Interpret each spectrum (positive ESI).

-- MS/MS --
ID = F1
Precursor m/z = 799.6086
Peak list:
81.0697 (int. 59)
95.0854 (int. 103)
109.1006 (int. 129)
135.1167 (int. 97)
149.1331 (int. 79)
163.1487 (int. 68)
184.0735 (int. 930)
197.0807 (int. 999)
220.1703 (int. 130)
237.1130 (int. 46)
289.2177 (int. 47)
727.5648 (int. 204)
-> Low-mass fragments fit 163.1487 C12H19+, 149.1331 C11H17+, 135.1167 C10H15+, 109.1006 C8H13+, 95.0854 C7H11+, 81.0697 C6H9+. RT 1040 s.

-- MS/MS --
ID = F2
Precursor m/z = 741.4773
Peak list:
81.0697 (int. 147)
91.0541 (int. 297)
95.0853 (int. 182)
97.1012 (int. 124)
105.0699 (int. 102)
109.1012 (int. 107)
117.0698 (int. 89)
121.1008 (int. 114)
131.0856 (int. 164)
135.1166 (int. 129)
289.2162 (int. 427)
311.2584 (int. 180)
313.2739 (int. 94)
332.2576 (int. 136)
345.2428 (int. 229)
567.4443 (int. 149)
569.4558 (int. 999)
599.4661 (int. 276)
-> Low-mass fragments fit 135.1166 C10H15+, 131.0856 C10H11+, 117.0698 C9H9+, 109.1012 C8H13+, 105.0699 C8H9+, 97.1012 C7H13+, 95.0853 C7H11+, 91.0541 C7H7+, 81.0697 C6H9+. Often a marker: 91.0541 (benzyl or tropylium); isomers are possible. RT 1041 s.

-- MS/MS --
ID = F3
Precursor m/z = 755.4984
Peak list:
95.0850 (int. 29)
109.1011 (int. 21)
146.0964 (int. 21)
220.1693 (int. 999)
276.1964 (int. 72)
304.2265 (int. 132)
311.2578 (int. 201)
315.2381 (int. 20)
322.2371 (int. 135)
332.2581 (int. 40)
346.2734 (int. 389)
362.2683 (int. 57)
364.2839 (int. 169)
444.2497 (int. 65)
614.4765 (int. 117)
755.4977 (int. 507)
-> Formula candidates: C47H67N2O6+ 0.12. RT 1043 s.

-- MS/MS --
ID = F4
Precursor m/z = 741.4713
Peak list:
81.0695 (int. 137) = C6H9+
91.0538 (int. 315) = C7H7+
95.0853 (int. 194) = C7H11+
97.1010 (int. 97) = C7H13+
105.0698 (int. 102) = C8H9+
109.1007 (int. 86) = C8H13+
117.0697 (int. 82) = C9H9+
121.1008 (int. 125)
131.0852 (int. 192) = C10H11+
135.1165 (int. 120) = C10H15+
237.2207 (int. 114) = C16H29O+
289.2154 (int. 251) = C19H29O2+
311.2576 (int. 155) = C19H35O3+
332.2572 (int. 112)
345.2424 (int. 86) = C22H33O3+
567.4418 (int. 153) = C37H59O4+ loss of C3H11O6P
569.4542 (int. 999)
599.4653 (int. 144)
-> Composition C40H70O10P+; not identified further. Class: Glycerophospholipids. RT 1043 s.

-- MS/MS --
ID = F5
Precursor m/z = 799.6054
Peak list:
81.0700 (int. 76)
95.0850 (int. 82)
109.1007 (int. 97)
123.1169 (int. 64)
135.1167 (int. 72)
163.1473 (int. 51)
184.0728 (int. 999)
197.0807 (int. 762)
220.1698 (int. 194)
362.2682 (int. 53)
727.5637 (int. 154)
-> Low-mass fragments fit 135.1167 C10H15+, 123.1169 C9H15+, 109.1007 C8H13+, 95.0850 C7H11+, 81.0700 C6H9+. RT 1043 s.

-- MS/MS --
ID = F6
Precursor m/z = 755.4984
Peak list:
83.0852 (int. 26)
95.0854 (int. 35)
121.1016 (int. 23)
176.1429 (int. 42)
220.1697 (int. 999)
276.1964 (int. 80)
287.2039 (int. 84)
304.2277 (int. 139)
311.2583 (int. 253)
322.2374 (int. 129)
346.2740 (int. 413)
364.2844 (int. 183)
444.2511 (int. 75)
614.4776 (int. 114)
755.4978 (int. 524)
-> Formula candidates: C47H67N2O6+ 0.12. Losses from the precursor: C2H8NO4P to 614.4776. RT 1044 s.

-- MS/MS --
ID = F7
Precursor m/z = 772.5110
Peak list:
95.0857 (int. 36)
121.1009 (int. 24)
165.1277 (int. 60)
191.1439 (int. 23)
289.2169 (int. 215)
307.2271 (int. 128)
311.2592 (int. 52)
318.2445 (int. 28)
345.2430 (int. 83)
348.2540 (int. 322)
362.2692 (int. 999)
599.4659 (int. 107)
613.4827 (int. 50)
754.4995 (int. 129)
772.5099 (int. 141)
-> Losses from the precursor: H2O to 754.4995. Low-mass fragments fit 165.1277 C11H17O+. RT 1048 s.

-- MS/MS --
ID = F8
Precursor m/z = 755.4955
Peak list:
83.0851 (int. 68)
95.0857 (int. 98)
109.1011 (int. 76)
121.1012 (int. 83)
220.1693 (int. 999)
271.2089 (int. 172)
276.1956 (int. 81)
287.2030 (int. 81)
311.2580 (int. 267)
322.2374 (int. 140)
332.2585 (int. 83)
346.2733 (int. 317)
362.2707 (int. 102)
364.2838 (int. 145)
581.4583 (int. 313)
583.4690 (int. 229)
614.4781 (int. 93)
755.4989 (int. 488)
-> Low-mass fragments fit 109.1011 C8H13+, 95.0857 C7H11+, 83.0851 C6H11+. RT 1053 s.

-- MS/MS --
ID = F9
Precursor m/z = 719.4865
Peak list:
69.0696 (int. 61) = C5H9+
81.0696 (int. 157) = C6H9+
83.0854 (int. 132) = C6H11+
95.0854 (int. 240) = C7H11+
97.1011 (int. 148) = C7H13+
109.1014 (int. 103) = C8H13+
111.1167 (int. 75) = C8H15+
121.1014 (int. 158)
123.1169 (int. 82) = C9H15+
135.1168 (int. 181) = C10H15+
137.1326 (int. 63) = C10H17+
149.1322 (int. 77) = C11H17+
219.2117 (int. 83) = C16H27+
237.2213 (int. 151) = C16H29O+
311.2578 (int. 227) = C19H35O3+
547.4713 (int. 999) = C35H63O4+ loss of C3H9O6P
576.5063 (int. 111)
717.5235 (int. 48)
-> Ion formula probably C38H72O10P+. RT 1057 s.

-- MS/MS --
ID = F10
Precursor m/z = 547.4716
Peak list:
81.0696 (int. 155) = C6H9+
83.0853 (int. 93) = C6H11+
95.0853 (int. 182) = C7H11+
97.1011 (int. 99) = C7H13+
109.1009 (int. 71) = C8H13+
121.1013 (int. 131)
135.1167 (int. 83) = C10H15+
149.0750 (int. 40)
237.2207 (int. 51) = C16H29O+
547.4710 (int. 999) = C35H63O4+ precursor
-> Composition C35H63O4+; not identified further. Class: Glycerolipids. This scan alone may not settle the call. RT 1058 s.

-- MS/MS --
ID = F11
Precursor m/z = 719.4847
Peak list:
69.0696 (int. 64) = C5H9+
81.0699 (int. 149) = C6H9+
83.0855 (int. 141) = C6H11+
95.0854 (int. 216) = C7H11+
97.1011 (int. 146) = C7H13+
109.1011 (int. 120) = C8H13+
111.1169 (int. 80) = C8H15+
121.1011 (int. 184)
123.1170 (int. 94) = C9H15+
135.1168 (int. 192) = C10H15+
137.1323 (int. 70) = C10H17+
149.1329 (int. 76) = C11H17+
163.1485 (int. 38)
219.2113 (int. 92) = C16H27+
237.2216 (int. 169) = C16H29O+
311.2580 (int. 199) = C19H35O3+
547.4711 (int. 999) = C35H63O4+ loss of C3H9O6P
576.5045 (int. 79)
-> Ion formula probably C38H72O10P+. RT 1058 s.

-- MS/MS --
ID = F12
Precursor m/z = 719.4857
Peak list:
69.0696 (int. 53) = C5H9+
81.0697 (int. 132) = C6H9+
83.0852 (int. 118) = C6H11+
95.0856 (int. 177) = C7H11+
97.1011 (int. 128) = C7H13+
109.1011 (int. 88) = C8H13+
111.1168 (int. 61) = C8H15+
121.1010 (int. 164)
123.1170 (int. 78) = C9H15+
135.1169 (int. 142) = C10H15+
137.1326 (int. 61) = C10H17+
149.1330 (int. 64) = C11H17+
163.1479 (int. 28)
219.2110 (int. 80) = C16H27+
237.2215 (int. 156) = C16H29O+
311.2583 (int. 173) = C19H35O3+
547.4717 (int. 999) = C35H63O4+ loss of C3H9O6P
576.5079 (int. 48)
-> Ion formula probably C38H72O10P+. RT 1060 s.

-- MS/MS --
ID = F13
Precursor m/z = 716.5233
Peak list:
69.0699 (int. 52) = C5H9+
81.0696 (int. 185) = C6H9+
83.0855 (int. 146) = C6H11+
95.0855 (int. 266) = C7H11+
97.1011 (int. 168) = C7H13+
109.1009 (int. 133) = C8H13+
111.1168 (int. 102) = C8H15+
121.1012 (int. 214)
135.1169 (int. 161) = C10H15+
137.1321 (int. 78) = C10H17+
149.1328 (int. 86) = C11H17+
163.1489 (int. 42) = C12H19+
219.2112 (int. 78) = C16H27+
237.2210 (int. 172) = C16H29O+
311.2578 (int. 183) = C19H35O3+
547.4717 (int. 999) = C35H63O4+ loss of C4H12NO4P
575.5032 (int. 268) = C37H67O4+ loss of C2H8NO4P
716.5215 (int. 141) = C39H75NO8P+ precursor
-> Ion formula probably C39H75NO8P+. RT 1063 s.

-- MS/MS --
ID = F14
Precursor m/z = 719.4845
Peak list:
69.0695 (int. 42) = C5H9+
81.0697 (int. 125) = C6H9+
83.0855 (int. 100) = C6H11+
93.0699 (int. 51) = C7H9+
95.0853 (int. 153) = C7H11+
97.1011 (int. 104) = C7H13+
109.1010 (int. 77) = C8H13+
111.1167 (int. 56) = C8H15+
121.1013 (int. 135)
123.1167 (int. 64) = C9H15+
135.1168 (int. 140) = C10H15+
137.1325 (int. 56) = C10H17+
149.1327 (int. 56) = C11H17+
219.2110 (int. 63) = C16H27+
237.2213 (int. 139) = C16H29O+
311.2584 (int. 168) = C19H35O3+
547.4716 (int. 999) = C35H63O4+ loss of C3H9O6P
576.5063 (int. 28)
-> Ion formula probably C38H72O10P+. RT 1064 s.

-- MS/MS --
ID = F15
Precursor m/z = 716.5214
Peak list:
69.0695 (int. 58) = C5H9+
81.0696 (int. 162) = C6H9+
95.0854 (int. 253) = C7H11+
97.1009 (int. 149) = C7H13+
109.1009 (int. 132) = C8H13+
111.1167 (int. 78) = C8H15+
121.1011 (int. 203)
123.1174 (int. 95) = C9H15+
135.1169 (int. 219) = C10H15+
137.1325 (int. 81) = C10H17+
149.1327 (int. 75) = C11H17+
163.1481 (int. 43) = C12H19+
219.2109 (int. 94) = C16H27+
237.2214 (int. 172) = C16H29O+
311.2585 (int. 175) = C19H35O3+
547.4716 (int. 999) = C35H63O4+ loss of C4H12NO4P
575.5031 (int. 299) = C37H67O4+ loss of C2H8NO4P
716.5204 (int. 135) = C39H75NO8P+ precursor
-> Ion formula probably C39H75NO8P+. Class: Glycerophospholipids. This scan alone may not settle the call. RT 1064 s.

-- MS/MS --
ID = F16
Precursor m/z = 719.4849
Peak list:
69.0697 (int. 49) = C5H9+
81.0696 (int. 131) = C6H9+
83.0854 (int. 113) = C6H11+
93.0698 (int. 55) = C7H9+
95.0854 (int. 167) = C7H11+
97.1010 (int. 118) = C7H13+
107.0854 (int. 47) = C8H11+
109.1012 (int. 82) = C8H13+
111.1167 (int. 64) = C8H15+
121.1012 (int. 148)
123.1168 (int. 76) = C9H15+
135.1167 (int. 134) = C10H15+
137.1327 (int. 49) = C10H17+
149.1326 (int. 61) = C11H17+
219.2108 (int. 68) = C16H27+
237.2216 (int. 137) = C16H29O+
311.2583 (int. 163) = C19H35O3+
547.4717 (int. 999) = C35H63O4+ loss of C3H9O6P
-> Ion formula probably C38H72O10P+. RT 1065 s.

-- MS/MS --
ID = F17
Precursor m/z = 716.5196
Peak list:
69.0697 (int. 69) = C5H9+
81.0698 (int. 190) = C6H9+
95.0856 (int. 270) = C7H11+
97.1013 (int. 187) = C7H13+
109.1011 (int. 136) = C8H13+
111.1168 (int. 78) = C8H15+
121.1012 (int. 206)
135.1169 (int. 205) = C10H15+
149.1328 (int. 105) = C11H17+
163.1478 (int. 39)
219.2109 (int. 94) = C16H27+
237.2218 (int. 173) = C16H29O+
311.2590 (int. 177) = C19H35O3+
547.4723 (int. 999) = C35H63O4+ loss of C4H12NO4P
575.5029 (int. 290) = C37H67O4+ loss of C2H8NO4P
716.5239 (int. 144) = C39H75NO8P+ precursor
-> Ion formula probably C39H75NO8P+. RT 1065 s.

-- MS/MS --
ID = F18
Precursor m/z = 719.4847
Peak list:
69.0695 (int. 40)
81.0695 (int. 112) = C6H9+
83.0853 (int. 105) = C6H11+
95.0852 (int. 145) = C7H11+
97.1010 (int. 102) = C7H13+
107.0853 (int. 39)
109.1009 (int. 81) = C8H13+
111.1168 (int. 58) = C8H15+
121.1010 (int. 141)
123.1167 (int. 68) = C9H15+
135.1167 (int. 135) = C10H15+
137.1325 (int. 49) = C10H17+
149.1325 (int. 63) = C11H17+
219.2102 (int. 67) = C16H27+
237.2214 (int. 132) = C16H29O+
311.2578 (int. 155) = C19H35O3+
547.4713 (int. 999) = C35H63O4+ loss of C3H9O6P
576.5051 (int. 30)
-> Ion formula probably C38H72O10P+. RT 1072 s.

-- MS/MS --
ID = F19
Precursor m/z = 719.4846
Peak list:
81.0697 (int. 97) = C6H9+
83.0854 (int. 94) = C6H11+
93.0699 (int. 41) = C7H9+
95.0853 (int. 139) = C7H11+
97.1011 (int. 91) = C7H13+
107.0854 (int. 40)
109.1012 (int. 74) = C8H13+
111.1170 (int. 48) = C8H15+
121.1012 (int. 130)
123.1168 (int. 57) = C9H15+
135.1167 (int. 122) = C10H15+
137.1326 (int. 47) = C10H17+
149.1324 (int. 53) = C11H17+
219.2109 (int. 57) = C16H27+
237.2217 (int. 110) = C16H29O+
311.2585 (int. 145) = C19H35O3+
547.4720 (int. 999) = C35H63O4+ loss of C3H9O6P
576.5069 (int. 44)
-> Ion formula probably C38H72O10P+. RT 1075 s.

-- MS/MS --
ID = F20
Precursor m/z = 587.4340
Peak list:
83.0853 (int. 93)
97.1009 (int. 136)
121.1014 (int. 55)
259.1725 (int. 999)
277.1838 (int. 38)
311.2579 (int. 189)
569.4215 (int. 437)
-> Formula candidates: C33H63O6S+ 0.51. The first would be C33H62O6S as [M+H]+. If C33H63O6S+: fragment formulas: 569.4215 C33H61O5S+, 311.2579 C19H35O3+, 259.1725 C14H27O2S+, 97.1009 C7H13+, 83.0853 C6H11+. RT 1098 s.

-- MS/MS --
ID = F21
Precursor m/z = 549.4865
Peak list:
67.0543 (int. 72) = C5H7+
81.0699 (int. 282) = C6H9+
83.0855 (int. 171) = C6H11+
85.1012 (int. 101) = C6H13+
95.0855 (int. 345) = C7H11+
97.1010 (int. 102) = C7H13+
109.1012 (int. 195) = C8H13+
121.1012 (int. 112)
135.1165 (int. 97) = C10H15+
186.1286 (int. 35)
549.4868 (int. 999) = C35H65O4+ precursor
-> C35H65O4+; most likely C35H66O5 as [M+H-H2O]+. No structure assigned. Class: Glycerolipids. RT 1104 s.

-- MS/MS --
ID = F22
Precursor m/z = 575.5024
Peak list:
69.0694 (int. 92) = C5H9+
83.0852 (int. 149) = C6H11+
95.0854 (int. 245) = C7H11+
97.1009 (int. 112) = C7H13+
109.1009 (int. 114) = C8H13+
121.1009 (int. 95)
135.1168 (int. 107) = C10H15+
149.1327 (int. 30) = C11H17+
259.1711 (int. 29)
575.5018 (int. 999) = C37H67O4+ precursor
-> Composition C37H67O4+; not identified further. RT 1121 s.

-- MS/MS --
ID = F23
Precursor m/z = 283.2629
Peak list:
69.0696 (int. 212) = C5H9+
83.0852 (int. 497) = C6H11+
93.0697 (int. 523) = C7H9+ loss of C11H26O2
97.1010 (int. 390) = C7H13+ loss of C11H22O2
121.1017 (int. 379)
135.1167 (int. 394) = C10H15+ loss of C8H20O2
149.1327 (int. 284) = C11H17+ loss of C7H18O2
163.1481 (int. 158)
177.1643 (int. 155)
233.2266 (int. 999) = C17H29+ loss of CH6O2
251.2375 (int. 883) = C17H31O+ loss of CH4O
283.2631 (int. 293) = C18H35O2+ precursor
-> Composition C18H35O2+; not identified further. Class: Fatty Acyls. RT 1130 s.

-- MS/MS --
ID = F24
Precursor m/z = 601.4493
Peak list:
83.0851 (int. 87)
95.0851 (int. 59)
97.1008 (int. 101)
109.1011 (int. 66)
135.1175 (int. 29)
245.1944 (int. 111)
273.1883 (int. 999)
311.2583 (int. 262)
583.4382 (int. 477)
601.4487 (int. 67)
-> Formula candidates: C34H65O6S+ 0.32. Losses from the precursor: H2O to 583.4382. Low-mass fragments fit 109.1011 C8H13+, 97.1008 C7H13+, 95.0851 C7H11+, 83.0851 C6H11+. RT 1131 s.

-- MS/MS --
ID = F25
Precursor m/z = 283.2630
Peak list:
69.0693 (int. 208) = C5H9+
83.0854 (int. 341) = C6H11+
95.0850 (int. 381) = C7H11+ loss of C11H24O2
97.1014 (int. 439) = C7H13+ loss of C11H22O2
121.1012 (int. 356)
135.1167 (int. 437) = C10H15+ loss of C8H20O2
149.1329 (int. 253) = C11H17+ loss of C7H18O2
233.2270 (int. 999) = C17H29+ loss of CH6O2
251.2377 (int. 666) = C17H31O+ loss of CH4O
-> Composition C18H35O2+; not identified further. Class: Fatty Acyls. RT 1132 s.

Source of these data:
Organism or sample type: Vibrio
Instrument: impact II
Sample: extract: Lyophilized; medium: agar; strain: Of5-H9
Project: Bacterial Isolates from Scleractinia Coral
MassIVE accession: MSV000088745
